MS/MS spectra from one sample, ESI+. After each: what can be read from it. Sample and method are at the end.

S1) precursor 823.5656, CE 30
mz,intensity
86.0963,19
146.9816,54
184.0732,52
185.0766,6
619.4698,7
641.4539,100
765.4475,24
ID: A weak lead: PC 38:6;O, C46H80NO9P, [M+H]+. The selected precursor is its M+1 isotope peak. (p = 0.61). Retention time: 6.9 min.

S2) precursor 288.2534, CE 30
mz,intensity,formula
63.0115,28,
88.0757,58,C4H10NO+
100.0526,27,
106.0862,100,C4H12NO2+
166.1459,26,
ID: C16H34NO3+; most likely C16H33NO3 as [M+H]+. No structure assigned. (p = 0.89) The spectrum may be mixed. Retention time: 7.0 min.
Possible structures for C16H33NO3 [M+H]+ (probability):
  Lauryl diethanolamide, CCCCCCCCCCCC(=O)N(CCO)CCO, p=0.32
  none of these, p=0.68

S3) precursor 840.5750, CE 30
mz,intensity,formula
162.9556,16,
184.0732,100,C5H15NO4P+
781.4233,8,
ID: Ion formula probably C46H83NO10P+. (p = 0.62) The spectrum may be mixed. Retention time: 7.0 min.

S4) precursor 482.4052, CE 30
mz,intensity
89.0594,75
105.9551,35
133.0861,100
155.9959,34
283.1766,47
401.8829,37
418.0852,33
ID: The ion is C25H56NO7+. A better scan would help confirm this. Retention time: 6.9 min.

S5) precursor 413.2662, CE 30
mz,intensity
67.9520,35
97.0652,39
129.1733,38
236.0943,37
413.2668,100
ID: The ion is C24H38NaO4+. A better scan would help confirm this. Retention time: 7.0 min.

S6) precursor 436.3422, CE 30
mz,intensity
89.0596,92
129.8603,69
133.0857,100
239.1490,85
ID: Ion formula probably C26H46NO4+. (p = 0.57) The spectrum may be mixed. Retention time: 6.9 min.

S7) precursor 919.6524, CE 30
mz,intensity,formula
184.0528,4,
184.0733,100,C5H15NO4P+
300.0142,10,
301.0128,10,
500.3108,8,
524.3166,8,
802.5406,7,
ID: A weak lead: PC 44:8;O, C52H88NO9P, [M+NH4]+. (p = 0.63). Retention time: 7.0 min.

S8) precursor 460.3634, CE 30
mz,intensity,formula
53.9357,8,
57.0872,9,
109.1383,8,
115.8671,8,
159.0650,100,C7H11O4+
199.8809,9,
256.1649,9,
323.1747,8,
371.1217,9,
383.3127,40,
388.2316,8,
ID: Ion formula probably C25H50NO6+. Retention time: 7.0 min.

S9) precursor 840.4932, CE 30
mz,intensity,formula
162.9556,10,C2H5KO4P+
184.0522,5,
184.0731,100,
185.0771,5,
781.4233,7,
ID: C46H76KNO8P+; most likely C46H76NO8P as [M+K]+. No structure assigned. Class: Glycerophospholipids. Another ion of the same compound would help confirm this. (p = 0.81). Retention time: 6.9 min.

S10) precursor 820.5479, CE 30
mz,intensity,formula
86.0965,8,C5H12N+
184.0732,100,
398.3138,4,
820.5410,5,precursor
ID: Ion formula probably C44H80NNaO9P+. Another ion of the same compound would help confirm this. (p = 0.85) The spectrum may be mixed. Retention time: 6.9 min.

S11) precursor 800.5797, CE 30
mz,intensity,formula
184.0732,100,C5H15NO4P+
ID: Ion formula probably C44H83NO9P+. Class: Glycerophospholipids. (p = 0.88). Retention time: 6.9 min.

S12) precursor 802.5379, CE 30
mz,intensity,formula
184.0734,100,C5H15NO4P+
ID: C46H77NO8P+; most likely C46H76NO8P as [M+H]+. No structure assigned. (p = 0.85). Retention time: 7.0 min.

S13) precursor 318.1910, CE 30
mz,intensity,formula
54.0018,57,
99.0443,100,C5H7O2+
101.0593,86,C5H9O2+
113.0589,72,C6H9O2+
115.0750,65,C6H11O2+
166.9857,51,
193.2064,47,
ID: The ion is C15H28NO6+. A better scan would help confirm this. (p = 0.95). Retention time: 6.9 min.

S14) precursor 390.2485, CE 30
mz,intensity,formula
57.0700,13,C4H9+
88.1116,15,
149.0230,100,C8H5O3+
169.0857,13,C9H13O3+
ID: Ion formula probably C19H36NO7+. The call may need more than this one scan. (p = 0.51). Retention time: 7.0 min.

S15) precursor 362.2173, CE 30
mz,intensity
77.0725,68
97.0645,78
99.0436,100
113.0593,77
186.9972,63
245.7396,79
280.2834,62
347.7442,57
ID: The ion is C17H32NO7+. A better scan would help confirm this. Much of the strong signal is not assigned to this ion. Retention time: 6.9 min.

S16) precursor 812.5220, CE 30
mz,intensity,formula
86.0964,7,C5H12N+
91.0543,5,C7H7+
93.0699,7,C7H9+
131.0858,7,C10H11+
133.1016,4,C10H13+
146.9816,8,
170.0574,14,C4H13NO4P+
184.0732,100,C5H15NO4P+
359.2575,8,C23H35O3+
629.4494,12,
643.4686,12,C36H68O7P+
ID: [M+H]+ of C47H74NO8P; probably CCC=CCC=CCC=CCC=CCC=CCCCC(=O)OCC(COP(=O)(O)OCCN(C)C)OC(=O)CCCC=CCC=CCC=CCC=CCC=CCC or a near isomer. Class: Glycerophospholipids. (p = 0.71). Retention time: 7.0 min.
Possible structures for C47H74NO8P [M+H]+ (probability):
  CCC=CCC=CCC=CCC=CCC=CCCCC(=O)OCC(COP(=O)(O)OCCN(C)C)OC(=O)CCCC=CCC=CCC=CCC=CCC=CCC, p=0.71
  none of these, p=0.29

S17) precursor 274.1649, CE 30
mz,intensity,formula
109.0139,52,C2H5O5+
113.0593,57,C6H9O2+
193.1225,76,C12H17O2+ loss of CH7NO3
239.1264,100,C13H19O4+ loss of H2O + NH3
ID: Ion formula probably C13H24NO5+. (p = 0.58). Retention time: 7.0 min.

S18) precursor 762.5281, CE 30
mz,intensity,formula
86.0968,12,C5H12N+
96.1305,11,
146.9813,16,
184.0728,100,C5H15NO4P+
247.8840,10,
579.4401,11,C38H59O4+
603.5323,27,C39H71O4+
646.4521,10,
676.0554,11,
ID: C40H77NO10P+; most likely C40H76NO10P as [M+H]+. No structure assigned. Class: Glycerophospholipids. (p = 0.82) The spectrum may be mixed. Retention time: 7.0 min.

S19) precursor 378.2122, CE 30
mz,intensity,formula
97.0645,100,C6H9O+
99.0443,99,C5H7O2+
126.8631,64,
131.9624,72,
340.6978,62,
ID: C17H32NO8+; most likely C17H28O8 as [M+NH4]+. No structure assigned. A better scan would help confirm this. (p = 0.86). Retention time: 6.9 min.
Possible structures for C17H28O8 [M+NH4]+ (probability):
  C(OCC(COCC1CO1)(COCC1CO1)COCC1CO1)C1CO1, p=0.34
  CCC(=O)OCC(COC(=O)CC)(COC(=O)CC)COC(=O)CC, p=0.05
  none of these, p=0.61

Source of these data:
Species: Caenorhabditis elegans
Instrument: Thermo Orbitrap ID-X Tribrid
Study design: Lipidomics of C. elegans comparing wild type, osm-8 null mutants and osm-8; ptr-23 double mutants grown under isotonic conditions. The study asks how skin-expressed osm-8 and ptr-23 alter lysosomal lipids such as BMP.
This injection: method: positive mode lipidomics, C18; genotype: wild type; time: day 1 adult; medium: NGM plates with OP50, 51 mM NaCl; material: whole worms (day 1 adults)
Data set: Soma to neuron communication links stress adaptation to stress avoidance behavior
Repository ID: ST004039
